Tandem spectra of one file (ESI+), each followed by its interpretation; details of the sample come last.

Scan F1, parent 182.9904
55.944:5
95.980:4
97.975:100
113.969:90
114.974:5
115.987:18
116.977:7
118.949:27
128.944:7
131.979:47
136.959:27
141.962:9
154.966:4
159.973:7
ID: Likely inorganic or metal-containing ion. Estimated probability 0.80. Retention time: 0.1 min.

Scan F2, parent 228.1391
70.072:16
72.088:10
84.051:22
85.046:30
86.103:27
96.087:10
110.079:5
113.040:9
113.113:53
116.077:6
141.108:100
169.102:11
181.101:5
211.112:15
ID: Losses from the precursor: NH3 to 211.112. Low-mass fragments fit 169.102 C13H13+. Retention time: 1.3 min.

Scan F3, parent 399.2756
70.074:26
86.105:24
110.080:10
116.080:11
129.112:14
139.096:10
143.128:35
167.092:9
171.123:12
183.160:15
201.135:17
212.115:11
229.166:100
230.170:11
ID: Low-mass fragments fit 143.128 C6H15N4+, 129.112 C5H13N4+. Retention time: 3.0 min.

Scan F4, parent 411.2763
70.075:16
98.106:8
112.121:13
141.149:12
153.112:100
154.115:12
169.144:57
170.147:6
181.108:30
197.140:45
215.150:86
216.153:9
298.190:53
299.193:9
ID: Ranked ion formulas (unconfirmed): C24H35N4O2+ 0.08. Retention time: 3.0 min.

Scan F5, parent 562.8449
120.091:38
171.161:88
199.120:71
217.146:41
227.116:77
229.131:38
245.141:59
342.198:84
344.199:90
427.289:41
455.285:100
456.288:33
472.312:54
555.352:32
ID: Unknown. Retention time: 3.7 min.

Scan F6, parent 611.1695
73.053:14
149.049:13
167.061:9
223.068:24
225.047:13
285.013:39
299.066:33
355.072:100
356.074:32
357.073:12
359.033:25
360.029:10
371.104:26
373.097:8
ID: Likely siloxane background ion. Estimated probability 0.95. Retention time: 7.7 min.

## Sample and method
Organism: Staphylococcus aureus
Mass spectrometer: maXis
Preparation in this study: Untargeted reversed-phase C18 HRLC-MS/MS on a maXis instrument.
Medium: RPMI
Method: RP-C18 untargeted LC-MS/MS, maXis
Study: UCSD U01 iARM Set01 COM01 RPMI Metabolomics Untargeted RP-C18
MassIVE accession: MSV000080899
